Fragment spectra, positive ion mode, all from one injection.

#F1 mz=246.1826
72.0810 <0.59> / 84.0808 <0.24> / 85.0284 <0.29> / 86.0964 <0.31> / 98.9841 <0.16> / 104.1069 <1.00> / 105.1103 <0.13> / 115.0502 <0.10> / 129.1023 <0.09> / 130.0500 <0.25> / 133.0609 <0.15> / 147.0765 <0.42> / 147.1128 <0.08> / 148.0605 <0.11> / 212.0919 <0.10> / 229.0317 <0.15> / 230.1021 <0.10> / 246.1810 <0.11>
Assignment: By mass alone: 147.1128 C6H15N2O2+, 147.0765 C5H11N2O3+, 130.0500 C5H8NO3+, 129.1023 C6H13N2O+, 115.0502 C4H7N2O2+, 104.1069 C5H14NO+, 86.0964 C5H12N+, 85.0284 C4H5O2+, 84.0808 C5H10N+, 72.0810 C4H10N+. No formula scored well. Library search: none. Eluted at 15 s.

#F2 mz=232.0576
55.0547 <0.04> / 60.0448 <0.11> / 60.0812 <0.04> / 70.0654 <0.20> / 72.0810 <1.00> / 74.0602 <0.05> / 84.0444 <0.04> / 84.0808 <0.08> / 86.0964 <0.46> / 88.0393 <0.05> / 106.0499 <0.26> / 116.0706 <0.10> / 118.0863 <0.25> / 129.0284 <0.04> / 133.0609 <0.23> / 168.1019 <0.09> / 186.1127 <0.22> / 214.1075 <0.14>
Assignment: By mass alone: 118.0863 C5H12NO2+, 106.0499 C3H8NO3+, 72.0810 C4H10N+, 70.0654 C4H8N+, 60.0448 C2H6NO+. Ranked ion formulas (unconfirmed): C5H15NO7P+ (75% of fragment height). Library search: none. Eluted at 15 s.

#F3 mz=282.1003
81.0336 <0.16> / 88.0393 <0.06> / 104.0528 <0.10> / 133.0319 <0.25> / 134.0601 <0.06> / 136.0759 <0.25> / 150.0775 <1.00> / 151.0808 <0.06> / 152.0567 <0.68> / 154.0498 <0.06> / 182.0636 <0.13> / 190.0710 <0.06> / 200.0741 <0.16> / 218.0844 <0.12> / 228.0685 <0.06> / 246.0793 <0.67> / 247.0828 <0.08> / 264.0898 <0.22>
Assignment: Likely formula C10H19NO6S ([M+H]+, ion C10H20NO6S+). A better scan would help confirm this. Eluted at 20 s.
Peak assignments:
  m/z 264.0898 C10H18NO5S+
  m/z 246.0793 C10H16NO4S+
  m/z 228.0685 C10H14NO3S+
  m/z 218.0844 C9H16NO3S+
  m/z 200.0741 C9H14NO2S+
  m/z 190.0710 C7H12NO5+
  m/z 182.0636 C9H12NOS+
  m/z 154.0498 C7H8NO3+
  m/z 136.0759 C8H10NO+
  m/z 134.0601 C8H8NO+
  m/z 133.0319 C5H9O2S+
  m/z 104.0528 C4H10NS+
  m/z 88.0393 C3H6NO2+
  m/z 81.0336 C5H5O+

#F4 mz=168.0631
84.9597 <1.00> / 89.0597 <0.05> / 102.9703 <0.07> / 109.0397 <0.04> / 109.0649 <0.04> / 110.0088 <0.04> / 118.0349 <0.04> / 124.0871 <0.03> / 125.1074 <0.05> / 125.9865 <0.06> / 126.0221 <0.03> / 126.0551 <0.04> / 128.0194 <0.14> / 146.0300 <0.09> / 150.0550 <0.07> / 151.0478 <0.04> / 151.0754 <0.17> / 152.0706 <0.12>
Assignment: The ion is C6H11NNaO3+. Another ion of the same compound would help confirm this. Much of the strong signal is not assigned to this ion. Eluted at 26 s.

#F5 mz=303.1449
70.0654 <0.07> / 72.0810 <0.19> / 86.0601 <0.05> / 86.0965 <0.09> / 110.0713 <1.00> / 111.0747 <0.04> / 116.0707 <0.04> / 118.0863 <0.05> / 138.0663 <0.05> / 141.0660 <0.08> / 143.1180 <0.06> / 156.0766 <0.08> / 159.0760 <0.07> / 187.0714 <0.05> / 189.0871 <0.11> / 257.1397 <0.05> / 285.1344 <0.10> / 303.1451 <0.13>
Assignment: Tentatively Histidinyl-Phenylalanine, NC(Cc1cnc[nH]1)C(=O)NC(Cc1ccccc1)C(=O)O or a related isomer (C15H18N4O3, [M+H]+). Likely class: Carboxylic acids and derivatives. Eluted at 26 s.
Chance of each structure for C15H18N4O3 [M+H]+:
  Histidinyl-Phenylalanine, NC(Cc1cnc[nH]1)C(=O)NC(Cc1ccccc1)C(=O)O: 0.13
  Phe-his, NC(Cc1ccccc1)C(=O)NC(Cc1cnc[nH]1)C(=O)O: 0.06
  other: 0.81
Peak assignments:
  m/z 303.1451 C15H19N4O3+ (precursor)
  m/z 285.1344 C15H17N4O2+
  m/z 257.1397 C14H17N4O+
  m/z 159.0760 C6H11N2O3+
  m/z 156.0766 C6H10N3O2+
  m/z 143.1180 C7H15N2O+
  m/z 141.0660 C6H9N2O2+
  m/z 138.0663 C6H8N3O+
  m/z 118.0863 C5H12NO2+
  m/z 110.0713 C5H8N3+
  m/z 86.0965 C5H12N+
  m/z 86.0601 C4H8NO+
  m/z 72.0810 C4H10N+
  m/z 70.0654 C4H8N+

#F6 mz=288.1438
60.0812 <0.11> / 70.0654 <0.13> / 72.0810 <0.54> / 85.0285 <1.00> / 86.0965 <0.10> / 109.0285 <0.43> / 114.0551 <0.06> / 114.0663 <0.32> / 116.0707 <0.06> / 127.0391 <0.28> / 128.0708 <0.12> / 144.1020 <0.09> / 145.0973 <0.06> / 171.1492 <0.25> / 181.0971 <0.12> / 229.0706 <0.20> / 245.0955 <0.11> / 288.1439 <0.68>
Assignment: Tentative composition C13H22NO6+. Another ion of the same compound would help confirm this. Eluted at 27 s.
Peak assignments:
  m/z 288.1439 C13H22NO6+ (precursor)
  m/z 229.0706 C10H13O6+
  m/z 144.1020 C7H14NO2+
  m/z 128.0708 C6H10NO2+
  m/z 127.0391 C6H7O3+
  m/z 114.0551 C5H8NO2+
  m/z 109.0285 C6H5O2+
  m/z 86.0965 C5H12N+
  m/z 85.0285 C4H5O2+
  m/z 72.0810 C4H10N+
  m/z 70.0654 C4H8N+
  m/z 60.0812 C3H10N+

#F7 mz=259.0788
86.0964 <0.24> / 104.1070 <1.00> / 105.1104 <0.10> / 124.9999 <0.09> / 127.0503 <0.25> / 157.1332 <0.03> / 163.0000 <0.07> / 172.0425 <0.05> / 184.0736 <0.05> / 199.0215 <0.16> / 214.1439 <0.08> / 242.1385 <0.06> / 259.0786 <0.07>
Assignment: By mass alone: 127.0503 C5H7N2O2+. No formula scored well. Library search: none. Eluted at 30 s.

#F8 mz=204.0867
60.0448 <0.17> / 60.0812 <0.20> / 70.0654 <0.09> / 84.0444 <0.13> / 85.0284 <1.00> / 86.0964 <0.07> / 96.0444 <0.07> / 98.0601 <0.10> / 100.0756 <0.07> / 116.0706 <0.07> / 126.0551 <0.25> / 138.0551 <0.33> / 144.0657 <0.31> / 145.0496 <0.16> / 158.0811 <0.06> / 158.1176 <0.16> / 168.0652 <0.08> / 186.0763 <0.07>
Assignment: Tentatively N-acetylglucosamine, CC(=O)NC1C(O)OC(CO)C(O)C1O (C8H15NO6, [M+H-H2O]+). Likely class: Organooxygen compounds. Eluted at 30 s.
Chance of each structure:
  N-acetylglucosamine, CC(=O)NC1C(O)OC(CO)C(O)C1O as [M+H-H2O]+: 0.55
  N-Acetyl-glucopyranosylamine, CC(=O)NC1OC(CO)C(O)C(O)C1O as [M+H-H2O]+: 0.09
  CC1=NC2C(O1)OC(CO)C(O)C2O as [M+H]+: 0.03
  other: 0.33
Peak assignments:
  m/z 186.0763 C8H12NO4+
  m/z 168.0652 C8H10NO3+
  m/z 158.0811 C7H12NO3+
  m/z 145.0496 C6H9O4+
  m/z 144.0657 C6H10NO3+
  m/z 138.0551 C7H8NO2+
  m/z 126.0551 C6H8NO2+
  m/z 116.0706 C5H10NO2+
  m/z 100.0756 C5H10NO+
  m/z 98.0601 C5H8NO+
  m/z 96.0444 C5H6NO+
  m/z 86.0964 C5H12N+
  m/z 85.0284 C4H5O2+
  m/z 84.0444 C4H6NO+
  m/z 70.0654 C4H8N+
  m/z 60.0812 C3H10N+
  m/z 60.0448 C2H6NO+

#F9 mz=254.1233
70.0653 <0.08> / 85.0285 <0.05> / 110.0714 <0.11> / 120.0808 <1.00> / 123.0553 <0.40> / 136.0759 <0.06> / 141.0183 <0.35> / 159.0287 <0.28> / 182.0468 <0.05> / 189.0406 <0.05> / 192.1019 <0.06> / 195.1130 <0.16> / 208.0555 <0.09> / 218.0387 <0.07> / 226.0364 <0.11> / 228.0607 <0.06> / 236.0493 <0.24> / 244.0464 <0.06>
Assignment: By mass alone: 123.0553 C6H7N2O+, 110.0714 C5H8N3+, 70.0653 C4H8N+. No formula scored well. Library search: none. Eluted at 30 s.

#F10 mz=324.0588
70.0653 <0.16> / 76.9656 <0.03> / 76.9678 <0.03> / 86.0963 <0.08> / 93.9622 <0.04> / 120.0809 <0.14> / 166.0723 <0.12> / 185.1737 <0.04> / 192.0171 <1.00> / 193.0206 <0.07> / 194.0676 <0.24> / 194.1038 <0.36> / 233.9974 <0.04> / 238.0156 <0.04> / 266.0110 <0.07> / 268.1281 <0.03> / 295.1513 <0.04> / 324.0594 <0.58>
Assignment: Likely formula C9H14N3O8P ([M+H]+, ion C9H15N3O8P+). Likely class: Pyrimidine nucleosides. A better scan would help confirm this. Eluted at 32 s.
Chance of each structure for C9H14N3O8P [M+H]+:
  O=c1nc(NP(=O)(O)O)ccn1C1OC(CO)C(O)C1O: 0.07
  N=c1ccn(C2OC(CO)C(O)C2O)c(=O)n1P(=O)(O)O: 0.04
  other: 0.89
Peak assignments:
  m/z 324.0594 C9H15N3O8P+ (precursor)
  m/z 192.0171 C4H7N3O4P+
  m/z 120.0809 C8H10N+
  m/z 86.0963 C5H12N+
  m/z 70.0653 C4H8N+

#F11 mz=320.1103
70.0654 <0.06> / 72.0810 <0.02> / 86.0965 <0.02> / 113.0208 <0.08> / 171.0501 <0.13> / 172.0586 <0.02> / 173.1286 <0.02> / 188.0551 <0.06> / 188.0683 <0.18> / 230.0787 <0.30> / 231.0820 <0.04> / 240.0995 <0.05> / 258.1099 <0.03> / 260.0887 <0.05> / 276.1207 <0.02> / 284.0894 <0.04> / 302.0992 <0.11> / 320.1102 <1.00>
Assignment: Tentatively O=C(O)C(Cc1ccccc1)NCC(=O)C(O)C(O)CO (C14H19NO6, [M+Na]+). Likely class: Carboxylic acids and derivatives. Eluted at 34 s.
Chance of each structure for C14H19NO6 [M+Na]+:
  O=C(O)C(Cc1ccccc1)NCC(=O)C(O)C(O)CO: 0.68
  O=C(O)C(Cc1ccccc1)NC1OC(CO)C(O)C1O: 0.03
  O=C(O)C(Cc1ccccc1)NCC1(O)OCC(O)C1O: 0.03
  other: 0.26
Peak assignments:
  m/z 320.1102 C14H19NNaO6+ (precursor)
  m/z 302.0992 C14H17NNaO5+
  m/z 276.1207 C13H19NNaO4+
  m/z 260.0887 C12H15NNaO4+
  m/z 258.1099 C13H17NNaO3+
  m/z 240.0995 C13H15NNaO2+
  m/z 230.0787 C11H13NNaO3+
  m/z 188.0683 C9H11NNaO2+
  m/z 188.0551 C7H10NO5+
  m/z 172.0586 C5H11NNaO4+
  m/z 113.0208 C3H6NaO3+
  m/z 86.0965 C5H12N+
  m/z 72.0810 C4H10N+
  m/z 70.0654 C4H8N+

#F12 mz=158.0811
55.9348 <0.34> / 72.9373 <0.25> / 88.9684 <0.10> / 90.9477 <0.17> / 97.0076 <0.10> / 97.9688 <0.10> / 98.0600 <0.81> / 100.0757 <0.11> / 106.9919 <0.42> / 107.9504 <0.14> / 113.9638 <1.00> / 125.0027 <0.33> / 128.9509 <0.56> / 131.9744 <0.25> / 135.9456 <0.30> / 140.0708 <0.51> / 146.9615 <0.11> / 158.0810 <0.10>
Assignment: Likely formula C7H11NO3 ([M+H]+, ion C7H12NO3+). Much of the strong signal is not assigned to this ion. Eluted at 35 s.

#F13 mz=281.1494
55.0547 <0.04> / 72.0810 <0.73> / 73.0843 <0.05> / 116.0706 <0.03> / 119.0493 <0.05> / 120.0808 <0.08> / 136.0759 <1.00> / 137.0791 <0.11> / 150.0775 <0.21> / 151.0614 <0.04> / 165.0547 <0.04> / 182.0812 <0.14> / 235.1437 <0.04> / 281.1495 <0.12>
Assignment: Tentatively Val-Tyr, CC(C)C(N)C(=O)NC(Cc1ccc(O)cc1)C(=O)O or a related isomer (C14H20N2O4, [M+H]+). Likely class: Carboxylic acids and derivatives. Eluted at 38 s.
Chance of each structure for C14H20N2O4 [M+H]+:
  Val-Tyr, CC(C)C(N)C(=O)NC(Cc1ccc(O)cc1)C(=O)O: 0.22
  Tyrosyl-Valine, CC(C)C(NC(=O)C(N)Cc1ccc(O)cc1)C(=O)O: 0.05
  other: 0.73
Peak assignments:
  m/z 281.1495 C14H21N2O4+ (precursor)
  m/z 182.0812 C9H12NO3+
  m/z 165.0547 C9H9O3+
  m/z 136.0759 C8H10NO+
  m/z 120.0808 C8H10N+
  m/z 119.0493 C8H7O+
  m/z 72.0810 C4H10N+

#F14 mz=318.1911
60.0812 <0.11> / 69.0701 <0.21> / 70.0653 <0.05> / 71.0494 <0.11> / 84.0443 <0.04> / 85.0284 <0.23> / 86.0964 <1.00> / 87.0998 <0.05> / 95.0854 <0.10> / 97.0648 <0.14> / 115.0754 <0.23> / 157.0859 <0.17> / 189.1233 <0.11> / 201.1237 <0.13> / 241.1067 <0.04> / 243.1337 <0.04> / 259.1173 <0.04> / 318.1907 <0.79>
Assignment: Tentative composition C15H28NO6+. Eluted at 39 s.
Peak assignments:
  m/z 318.1907 C15H28NO6+ (precursor)
  m/z 157.0859 C8H13O3+
  m/z 115.0754 C6H11O2+
  m/z 97.0648 C6H9O+
  m/z 95.0854 C7H11+
  m/z 86.0964 C5H12N+
  m/z 85.0284 C4H5O2+
  m/z 84.0443 C4H6NO+
  m/z 71.0494 C4H7O+
  m/z 70.0653 C4H8N+
  m/z 69.0701 C5H9+
  m/z 60.0812 C3H10N+

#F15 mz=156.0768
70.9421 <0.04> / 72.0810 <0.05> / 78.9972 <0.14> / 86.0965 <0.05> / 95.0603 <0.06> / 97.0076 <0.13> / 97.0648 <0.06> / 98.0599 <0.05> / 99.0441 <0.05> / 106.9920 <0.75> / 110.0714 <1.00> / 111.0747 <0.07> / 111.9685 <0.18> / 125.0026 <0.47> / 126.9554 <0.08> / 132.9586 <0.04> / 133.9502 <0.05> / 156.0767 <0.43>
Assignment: C6H9N3O2, seen as [M+H]+; assigned to histidine, NC(Cc1c[nH]cn1)C(=O)O. Much of the strong signal is not assigned to this ion. Eluted at 41 s.

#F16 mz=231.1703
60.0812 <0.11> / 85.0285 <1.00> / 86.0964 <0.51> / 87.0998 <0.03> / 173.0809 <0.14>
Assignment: Likely formula C11H22N2O3 ([M+H]+, ion C11H23N2O3+). Likely class: Carboxylic acids and derivatives. Eluted at 41 s.
Chance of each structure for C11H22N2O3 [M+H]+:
  H-Ile-Val-OH, CCC(C)C(N)C(=O)NC(C(=O)O)C(C)C: 0.11
  Leucylvaline, CC(C)CC(N)C(=O)NC(C(=O)O)C(C)C: 0.05
  other: 0.84
Peak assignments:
  m/z 86.0964 C5H12N+
  m/z 85.0285 C4H5O2+
  m/z 60.0812 C3H10N+

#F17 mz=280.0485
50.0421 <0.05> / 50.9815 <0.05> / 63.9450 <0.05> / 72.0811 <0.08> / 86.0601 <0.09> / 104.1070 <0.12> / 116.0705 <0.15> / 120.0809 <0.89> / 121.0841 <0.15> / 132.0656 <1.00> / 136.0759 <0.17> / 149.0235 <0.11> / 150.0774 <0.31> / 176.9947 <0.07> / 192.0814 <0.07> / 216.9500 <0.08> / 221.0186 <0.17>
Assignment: By mass alone: 150.0774 C6H8N5+, 136.0759 C8H10NO+, 132.0656 C5H10NO3+, 120.0809 C8H10N+, 116.0705 C5H10NO2+, 86.0601 C4H8NO+, 72.0811 C4H10N+. No formula scored well. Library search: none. Eluted at 44 s.

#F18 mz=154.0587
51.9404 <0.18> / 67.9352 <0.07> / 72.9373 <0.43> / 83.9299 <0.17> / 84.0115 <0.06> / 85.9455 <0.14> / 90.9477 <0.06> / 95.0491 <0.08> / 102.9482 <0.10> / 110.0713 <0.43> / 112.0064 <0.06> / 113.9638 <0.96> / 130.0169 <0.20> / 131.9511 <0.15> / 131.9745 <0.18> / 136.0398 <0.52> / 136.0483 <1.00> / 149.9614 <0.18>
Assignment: The ion is C4H9N3NaO2+. Another ion of the same compound would help confirm this. Much of the strong signal is not assigned to this ion. Eluted at 45 s.

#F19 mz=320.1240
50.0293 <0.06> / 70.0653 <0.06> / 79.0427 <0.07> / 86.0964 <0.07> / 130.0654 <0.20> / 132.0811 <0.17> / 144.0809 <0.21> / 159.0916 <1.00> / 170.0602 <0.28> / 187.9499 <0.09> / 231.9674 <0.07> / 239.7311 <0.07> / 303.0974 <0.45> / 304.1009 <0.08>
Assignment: [M+H]+ of C15H17N3O5; probably Tryptophyl-Aspartate, NC(Cc1c[nH]c2ccccc12)C(=O)NC(CC(=O)O)C(=O)O or a near isomer. Likely class: Carboxylic acids and derivatives. Eluted at 51 s.
Chance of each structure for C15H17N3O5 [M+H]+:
  Tryptophyl-Aspartate, NC(Cc1c[nH]c2ccccc12)C(=O)NC(CC(=O)O)C(=O)O: 0.70
  other: 0.30
Peak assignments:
  m/z 303.0974 C15H15N2O5+
  m/z 170.0602 C11H8NO+
  m/z 159.0916 C10H11N2+
  m/z 144.0809 C10H10N+
  m/z 132.0811 C9H10N+
  m/z 130.0654 C9H8N+
  m/z 86.0964 C5H12N+
  m/z 70.0653 C4H8N+

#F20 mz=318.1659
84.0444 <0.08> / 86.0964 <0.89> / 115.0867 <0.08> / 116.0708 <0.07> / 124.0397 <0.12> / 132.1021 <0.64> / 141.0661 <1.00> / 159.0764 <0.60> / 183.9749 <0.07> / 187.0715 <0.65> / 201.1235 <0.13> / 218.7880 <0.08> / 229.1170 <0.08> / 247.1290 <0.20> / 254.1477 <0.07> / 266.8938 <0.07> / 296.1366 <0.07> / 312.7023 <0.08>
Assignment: Tentatively Gly-Glu-Leu, CC(C)CC(NC(=O)C(CCC(=O)O)NC(=O)CN)C(=O)O or a related isomer (C13H23N3O6, [M+H]+). Likely class: Carboxylic acids and derivatives. Eluted at 55 s.
Chance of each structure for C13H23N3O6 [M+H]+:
  Gly-Glu-Leu, CC(C)CC(NC(=O)C(CCC(=O)O)NC(=O)CN)C(=O)O: 0.33
  Gly-Glu-Ile, CCC(C)C(NC(=O)C(CCC(=O)O)NC(=O)CN)C(=O)O: 0.09
  other: 0.58
Peak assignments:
  m/z 247.1290 C10H19N2O5+
  m/z 201.1235 C9H17N2O3+
  m/z 187.0715 C7H11N2O4+
  m/z 159.0764 C6H11N2O3+
  m/z 141.0661 C6H9N2O2+
  m/z 132.1021 C6H14NO2+
  m/z 124.0397 C6H6NO2+
  m/z 116.0708 C5H10NO2+
  m/z 115.0867 C5H11N2O+
  m/z 86.0964 C5H12N+
  m/z 84.0444 C4H6NO+

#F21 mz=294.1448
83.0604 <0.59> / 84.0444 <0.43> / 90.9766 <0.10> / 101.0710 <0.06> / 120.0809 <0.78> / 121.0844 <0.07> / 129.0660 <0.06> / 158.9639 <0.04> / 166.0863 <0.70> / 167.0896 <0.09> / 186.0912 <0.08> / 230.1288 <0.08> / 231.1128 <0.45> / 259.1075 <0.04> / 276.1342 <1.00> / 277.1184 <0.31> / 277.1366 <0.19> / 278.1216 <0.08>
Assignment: Tentatively Gln-Phe, NC(=O)CCC(N)C(=O)NC(Cc1ccccc1)C(=O)O or a related isomer (C14H19N3O4, [M+H]+). Likely class: Carboxylic acids and derivatives. Eluted at 57 s.
Chance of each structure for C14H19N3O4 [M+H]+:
  Gln-Phe, NC(=O)CCC(N)C(=O)NC(Cc1ccccc1)C(=O)O: 0.68
  other: 0.32
Peak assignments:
  m/z 277.1184 C14H17N2O4+
  m/z 276.1342 C14H18N3O3+
  m/z 259.1075 C14H15N2O3+
  m/z 231.1128 C13H15N2O2+
  m/z 230.1288 C13H16N3O+
  m/z 186.0912 C12H12NO+
  m/z 166.0863 C9H12NO2+
  m/z 129.0660 C5H9N2O2+
  m/z 120.0809 C8H10N+
  m/z 101.0710 C4H9N2O+
  m/z 84.0444 C4H6NO+
  m/z 83.0604 C4H7N2+

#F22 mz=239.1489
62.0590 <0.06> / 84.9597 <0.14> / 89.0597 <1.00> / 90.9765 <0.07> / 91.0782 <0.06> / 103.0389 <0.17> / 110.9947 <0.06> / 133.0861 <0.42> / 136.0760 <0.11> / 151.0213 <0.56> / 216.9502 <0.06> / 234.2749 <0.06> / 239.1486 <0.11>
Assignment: [M+H]+ of C10H22O6, probably pentaethylene glycol, OCCOCCOCCOCCOCCO. Likely class: Organooxygen compounds. A better scan would help confirm this. Eluted at 58 s.
Chance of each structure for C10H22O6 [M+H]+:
  pentaethylene glycol, OCCOCCOCCOCCOCCO: 0.74
  other: 0.26
Peak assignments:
  m/z 239.1486 C10H23O6+ (precursor)
  m/z 133.0861 C6H13O3+ (*CCOCCOCCO)
  m/z 103.0389 C4H7O3+
  m/z 89.0597 C4H9O2+ (*CCOCCO)

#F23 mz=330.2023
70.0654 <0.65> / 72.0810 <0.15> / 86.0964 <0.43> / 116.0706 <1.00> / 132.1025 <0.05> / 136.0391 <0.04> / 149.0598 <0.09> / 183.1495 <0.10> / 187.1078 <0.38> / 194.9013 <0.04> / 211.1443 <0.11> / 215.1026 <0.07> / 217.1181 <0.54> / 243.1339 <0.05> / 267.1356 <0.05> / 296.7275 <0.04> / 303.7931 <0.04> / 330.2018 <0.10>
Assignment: Tentatively Ile-Pro-Thr, CCC(C)C(N)C(=O)N1CCCC1C(=O)NC(C(=O)O)C(C)O or a related isomer (C15H27N3O5, [M+H]+). Likely class: Carboxylic acids and derivatives. Eluted at 59 s.
Peak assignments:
  m/z 330.2018 C15H28N3O5+ (precursor)
  m/z 243.1339 C11H19N2O4+
  m/z 217.1181 C9H17N2O4+
  m/z 215.1026 C9H15N2O4+
  m/z 211.1443 C11H19N2O2+
  m/z 187.1078 C8H15N2O3+
  m/z 183.1495 C10H19N2O+
  m/z 149.0598 C9H9O2+
  m/z 136.0391 C7H6NO2+
  m/z 132.1025 C6H14NO2+
  m/z 116.0706 C5H10NO2+
  m/z 86.0964 C5H12N+
  m/z 72.0810 C4H10N+
  m/z 70.0654 C4H8N+

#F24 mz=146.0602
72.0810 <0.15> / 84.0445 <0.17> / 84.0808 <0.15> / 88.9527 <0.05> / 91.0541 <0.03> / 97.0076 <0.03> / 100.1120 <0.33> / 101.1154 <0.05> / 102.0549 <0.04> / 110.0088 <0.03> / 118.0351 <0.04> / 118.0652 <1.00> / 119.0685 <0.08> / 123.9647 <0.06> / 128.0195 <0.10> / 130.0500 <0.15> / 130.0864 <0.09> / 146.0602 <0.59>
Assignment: The ion is C9H8NO+. May be an in-source fragment. Eluted at 61 s.

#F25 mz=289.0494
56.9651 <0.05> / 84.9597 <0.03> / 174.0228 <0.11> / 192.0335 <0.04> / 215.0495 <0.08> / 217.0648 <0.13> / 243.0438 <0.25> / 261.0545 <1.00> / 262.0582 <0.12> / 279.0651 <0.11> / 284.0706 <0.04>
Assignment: Precursor loses CO to 261.0545, CH2O2 to 243.0438. No formula scored well. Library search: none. Eluted at 62 s.

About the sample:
Source: Mus sp.
Mass spectrometer: Q Exactive
Sample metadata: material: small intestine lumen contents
Dataset: Mice GI lumen contents
Keywords: Metabolomics, Mice, Mice GI contents
Repository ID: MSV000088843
